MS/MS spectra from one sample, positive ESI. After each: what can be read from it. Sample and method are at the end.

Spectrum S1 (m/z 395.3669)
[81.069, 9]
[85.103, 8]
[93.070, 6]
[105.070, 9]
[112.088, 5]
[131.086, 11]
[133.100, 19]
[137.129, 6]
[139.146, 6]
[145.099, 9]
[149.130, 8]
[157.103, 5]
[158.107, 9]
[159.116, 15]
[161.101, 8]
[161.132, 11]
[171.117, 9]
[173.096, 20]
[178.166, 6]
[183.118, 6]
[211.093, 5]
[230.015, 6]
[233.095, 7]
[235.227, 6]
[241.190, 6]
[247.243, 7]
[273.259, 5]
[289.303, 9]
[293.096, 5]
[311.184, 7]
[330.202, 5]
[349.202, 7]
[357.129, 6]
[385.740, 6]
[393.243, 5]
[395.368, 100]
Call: Ion formula probably C29H47+. A better scan would help confirm this. Elutes at 571 s.

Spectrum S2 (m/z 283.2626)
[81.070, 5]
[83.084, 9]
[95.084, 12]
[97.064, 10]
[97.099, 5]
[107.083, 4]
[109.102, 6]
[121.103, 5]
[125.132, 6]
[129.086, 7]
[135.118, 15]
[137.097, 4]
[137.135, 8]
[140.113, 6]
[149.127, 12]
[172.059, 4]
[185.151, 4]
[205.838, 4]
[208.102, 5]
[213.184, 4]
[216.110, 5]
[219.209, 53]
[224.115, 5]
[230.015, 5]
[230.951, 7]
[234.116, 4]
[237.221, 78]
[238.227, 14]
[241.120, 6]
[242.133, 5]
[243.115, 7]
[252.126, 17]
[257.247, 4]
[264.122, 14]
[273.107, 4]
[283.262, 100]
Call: Ion formula C18H35O2+; adduct and structure open. Elutes at 572 s.

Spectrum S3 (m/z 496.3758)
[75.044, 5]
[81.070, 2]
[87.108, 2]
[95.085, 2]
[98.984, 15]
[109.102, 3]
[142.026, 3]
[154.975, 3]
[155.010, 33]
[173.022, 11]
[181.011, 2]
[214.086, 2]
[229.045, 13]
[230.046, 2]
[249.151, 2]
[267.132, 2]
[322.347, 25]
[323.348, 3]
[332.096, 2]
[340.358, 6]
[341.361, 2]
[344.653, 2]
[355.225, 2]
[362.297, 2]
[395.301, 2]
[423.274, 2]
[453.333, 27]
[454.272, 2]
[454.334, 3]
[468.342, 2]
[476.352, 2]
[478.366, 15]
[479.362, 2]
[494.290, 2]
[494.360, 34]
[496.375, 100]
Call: Ion formula C25H55NO6P+; adduct and structure open. Elutes at 572 s.

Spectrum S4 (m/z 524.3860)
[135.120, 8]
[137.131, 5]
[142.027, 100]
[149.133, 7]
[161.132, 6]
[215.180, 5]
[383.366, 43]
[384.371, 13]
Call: Likely formula C30H54NO4P ([M+H]+, ion C30H55NO4P+). Class: Steroids and steroid derivatives. A better scan would help confirm this. Confidence 0.85. Elutes at 572 s.
Possible structures for C30H54NO4P [M+H]+ (probability): CC(C)C(C)CCC(C)C1CCC2C3CC=C4CC(OP(=O)(O)OCCN)CCC4(C)C3CCC12C (in silico), p=7%; CC(C)CCCCC(C)C1CCC2C3CC=C4CC(OP(=O)(O)OCCN)CCC4(C)C3CCC12C (in silico), p=3%; something else, p=90%
Peak assignments: 383.366 = C28H47+ (C2H8NO4P lost); 161.132 = C12H17+; 149.133 = C11H17+; 142.027 = C2H9NO4P+; 137.131 = C10H17+

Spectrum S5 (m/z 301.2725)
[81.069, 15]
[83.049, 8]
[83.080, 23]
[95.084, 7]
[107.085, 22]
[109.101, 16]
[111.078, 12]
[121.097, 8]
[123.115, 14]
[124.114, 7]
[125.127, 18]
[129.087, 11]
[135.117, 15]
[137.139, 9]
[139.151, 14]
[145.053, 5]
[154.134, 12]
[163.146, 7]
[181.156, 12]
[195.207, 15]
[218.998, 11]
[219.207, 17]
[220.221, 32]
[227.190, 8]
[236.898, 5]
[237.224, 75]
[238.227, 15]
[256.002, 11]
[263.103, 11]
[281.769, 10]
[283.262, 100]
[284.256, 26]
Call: Ion formula probably C18H37O3+. Some main peaks are unassigned, so the spectrum may be mixed. Elutes at 572 s.

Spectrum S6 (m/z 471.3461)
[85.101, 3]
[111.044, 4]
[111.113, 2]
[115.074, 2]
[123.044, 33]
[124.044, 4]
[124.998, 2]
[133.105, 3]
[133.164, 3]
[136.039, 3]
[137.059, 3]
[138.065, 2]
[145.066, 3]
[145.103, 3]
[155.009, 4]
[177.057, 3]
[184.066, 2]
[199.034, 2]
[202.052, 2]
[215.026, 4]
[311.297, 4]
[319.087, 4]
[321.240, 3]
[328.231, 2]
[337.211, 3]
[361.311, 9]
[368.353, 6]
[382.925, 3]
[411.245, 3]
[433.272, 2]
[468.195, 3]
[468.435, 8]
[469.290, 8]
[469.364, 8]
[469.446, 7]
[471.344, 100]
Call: Ion formula C30H47O4+; adduct and structure open. Elutes at 573 s.

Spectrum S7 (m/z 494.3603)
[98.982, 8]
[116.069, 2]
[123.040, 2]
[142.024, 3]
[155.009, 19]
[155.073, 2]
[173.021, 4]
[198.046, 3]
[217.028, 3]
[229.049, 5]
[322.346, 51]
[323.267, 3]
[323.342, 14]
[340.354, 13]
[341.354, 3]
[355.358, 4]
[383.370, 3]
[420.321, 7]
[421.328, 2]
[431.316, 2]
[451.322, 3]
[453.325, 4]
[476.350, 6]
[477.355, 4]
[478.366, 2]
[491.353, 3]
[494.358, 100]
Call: [M+H]+ of LPE O-20:1, C25H52NO6P. Elutes at 574 s.

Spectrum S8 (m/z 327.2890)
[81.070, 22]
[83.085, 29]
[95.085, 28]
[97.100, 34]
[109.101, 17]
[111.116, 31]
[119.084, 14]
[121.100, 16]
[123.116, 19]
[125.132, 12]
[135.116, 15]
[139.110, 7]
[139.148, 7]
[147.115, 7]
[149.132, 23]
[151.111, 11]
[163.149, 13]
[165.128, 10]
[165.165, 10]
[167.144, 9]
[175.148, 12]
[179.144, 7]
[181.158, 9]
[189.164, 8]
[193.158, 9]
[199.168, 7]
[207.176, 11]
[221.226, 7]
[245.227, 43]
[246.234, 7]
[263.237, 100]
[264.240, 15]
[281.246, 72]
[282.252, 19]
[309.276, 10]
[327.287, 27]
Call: Ion formula C20H39O3+; adduct and structure open. Class: Fatty Acyls. Confidence 0.94. Elutes at 575 s.
Peak assignments: 327.287 = C20H39O3+ (precursor); 281.246 = C18H33O2+ (C2H6O lost); 221.226 = C16H29+ (C4H10O3 lost); 199.168 = C12H23O2+ (C8H16O lost); 181.158 = C12H21O+ (C8H18O2 lost); 151.111 = C10H15O+ (C10H24O2 lost); 149.132 = C11H17+ (C9H22O3 lost); 147.115 = C11H15+ (C9H24O3 lost); 139.148 = C10H19+ (C10H20O3 lost); 139.110 = C9H15O+ (C11H24O2 lost); 135.116 = C10H15+ (C10H24O3 lost); 125.132 = C9H17+; 123.116 = C9H15+; 121.100 = C9H13+; 119.084 = C9H11+; 111.116 = C8H15+; 109.101 = C8H13+; 97.100 = C7H13+; 95.085 = C7H11+; 83.085 = C6H11+; 81.070 = C6H9+

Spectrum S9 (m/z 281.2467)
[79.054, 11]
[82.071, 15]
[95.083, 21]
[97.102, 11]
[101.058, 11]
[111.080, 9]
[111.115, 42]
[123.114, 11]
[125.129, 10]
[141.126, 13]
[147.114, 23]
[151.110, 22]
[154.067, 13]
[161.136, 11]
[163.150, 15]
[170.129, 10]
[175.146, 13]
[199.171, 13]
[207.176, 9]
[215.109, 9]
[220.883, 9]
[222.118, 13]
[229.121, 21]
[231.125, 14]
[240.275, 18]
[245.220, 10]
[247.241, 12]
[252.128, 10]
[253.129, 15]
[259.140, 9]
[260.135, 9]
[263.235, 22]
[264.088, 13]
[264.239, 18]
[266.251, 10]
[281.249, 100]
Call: Losses from the precursor: H2O to 263.235. Low-mass fragments fit 111.080 C7H11O+, 79.054 C6H7+. Elutes at 575 s.

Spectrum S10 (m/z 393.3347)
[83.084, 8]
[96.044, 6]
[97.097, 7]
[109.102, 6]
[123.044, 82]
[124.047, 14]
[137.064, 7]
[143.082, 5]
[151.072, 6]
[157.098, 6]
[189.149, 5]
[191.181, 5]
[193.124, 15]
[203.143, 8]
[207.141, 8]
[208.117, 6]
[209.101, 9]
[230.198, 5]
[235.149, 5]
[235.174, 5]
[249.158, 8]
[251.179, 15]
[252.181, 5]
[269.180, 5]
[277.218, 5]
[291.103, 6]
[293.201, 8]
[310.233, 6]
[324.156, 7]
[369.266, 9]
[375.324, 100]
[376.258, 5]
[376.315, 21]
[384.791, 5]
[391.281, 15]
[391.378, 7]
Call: Ion formula probably C25H45O3+. Confidence 0.57. Elutes at 575 s.
Peak assignments: 375.324 = C25H43O2+ (H2O lost); 203.143 = C14H19O+ (C11H26O2 lost); 123.044 = C7H7O2+; 109.102 = C8H13+

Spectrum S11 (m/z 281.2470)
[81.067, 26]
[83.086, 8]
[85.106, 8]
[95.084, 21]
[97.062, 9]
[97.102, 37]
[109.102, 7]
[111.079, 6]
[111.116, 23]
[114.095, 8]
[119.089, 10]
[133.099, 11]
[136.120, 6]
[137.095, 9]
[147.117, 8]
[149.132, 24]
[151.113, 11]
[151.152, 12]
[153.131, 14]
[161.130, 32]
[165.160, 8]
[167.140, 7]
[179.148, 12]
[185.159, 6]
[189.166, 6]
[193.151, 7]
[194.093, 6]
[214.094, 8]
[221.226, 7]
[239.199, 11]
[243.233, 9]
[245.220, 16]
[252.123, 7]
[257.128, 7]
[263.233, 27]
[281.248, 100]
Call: Losses from the precursor: C3H6 to 239.199, C2H4O2 to 221.226. Low-mass fragments fit 149.132 C11H17+, 137.095 C9H13O+, 111.116 C8H15+. Elutes at 576 s.

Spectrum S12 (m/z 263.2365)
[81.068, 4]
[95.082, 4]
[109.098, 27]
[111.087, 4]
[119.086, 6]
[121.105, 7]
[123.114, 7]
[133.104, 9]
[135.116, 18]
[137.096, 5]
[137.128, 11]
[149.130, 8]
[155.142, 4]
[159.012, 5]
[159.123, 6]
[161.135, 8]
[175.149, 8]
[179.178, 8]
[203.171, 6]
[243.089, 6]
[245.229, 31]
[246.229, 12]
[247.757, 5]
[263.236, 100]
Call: Ion formula C18H31O+; adduct and structure open. Elutes at 576 s.

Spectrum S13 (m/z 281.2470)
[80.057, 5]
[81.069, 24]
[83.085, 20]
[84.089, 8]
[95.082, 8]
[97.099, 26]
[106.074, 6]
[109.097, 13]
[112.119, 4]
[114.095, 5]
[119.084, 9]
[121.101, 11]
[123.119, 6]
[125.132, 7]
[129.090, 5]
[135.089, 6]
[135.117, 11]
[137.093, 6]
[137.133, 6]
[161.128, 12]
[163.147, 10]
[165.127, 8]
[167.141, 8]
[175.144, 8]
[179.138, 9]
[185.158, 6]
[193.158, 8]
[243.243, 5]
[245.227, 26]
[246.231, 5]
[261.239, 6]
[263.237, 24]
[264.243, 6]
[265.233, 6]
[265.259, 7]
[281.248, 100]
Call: Ion formula C18H33O2+; adduct and structure open. Elutes at 577 s.

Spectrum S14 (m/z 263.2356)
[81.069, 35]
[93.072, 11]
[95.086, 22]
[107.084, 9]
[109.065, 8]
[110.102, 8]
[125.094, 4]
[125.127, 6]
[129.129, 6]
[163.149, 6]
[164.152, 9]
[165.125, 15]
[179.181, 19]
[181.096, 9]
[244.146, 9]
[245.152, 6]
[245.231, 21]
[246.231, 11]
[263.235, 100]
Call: Ion formula C18H31O+; adduct and structure open. A better scan would help confirm this. Elutes at 577 s.

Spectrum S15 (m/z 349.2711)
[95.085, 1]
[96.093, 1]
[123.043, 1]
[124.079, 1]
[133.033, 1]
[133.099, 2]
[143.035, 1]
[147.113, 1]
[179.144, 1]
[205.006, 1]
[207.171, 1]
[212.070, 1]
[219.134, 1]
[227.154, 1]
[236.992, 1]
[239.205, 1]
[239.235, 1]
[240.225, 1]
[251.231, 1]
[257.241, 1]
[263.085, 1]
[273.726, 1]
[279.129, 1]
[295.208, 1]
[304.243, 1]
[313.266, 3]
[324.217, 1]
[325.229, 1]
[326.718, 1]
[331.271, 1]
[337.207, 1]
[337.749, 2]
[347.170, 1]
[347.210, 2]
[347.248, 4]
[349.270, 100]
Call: Ion formula C20H38NaO3+; adduct and structure open. Another ion of the same compound would help confirm this. Elutes at 578 s.

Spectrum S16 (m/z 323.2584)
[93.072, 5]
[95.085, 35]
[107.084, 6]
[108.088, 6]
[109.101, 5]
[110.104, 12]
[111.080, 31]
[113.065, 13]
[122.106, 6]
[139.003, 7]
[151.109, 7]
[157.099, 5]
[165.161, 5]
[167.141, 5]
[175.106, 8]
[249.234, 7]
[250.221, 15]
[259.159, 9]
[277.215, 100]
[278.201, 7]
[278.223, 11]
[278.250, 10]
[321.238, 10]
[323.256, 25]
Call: Ion formula probably C20H35O3+. Confidence 0.59. Elutes at 579 s.
Peak assignments: 323.256 = C20H35O3+ (precursor); 278.223 = C18H30O2+•; 277.215 = C18H29O2+ (C2H6O lost); 111.080 = C7H11O+; 109.101 = C8H13+; 107.084 = C8H11+; 95.085 = C7H11+

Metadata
Organism: Mus musculus
Acquired on: maXis
Sample: health: autism spectrum disorder model
Data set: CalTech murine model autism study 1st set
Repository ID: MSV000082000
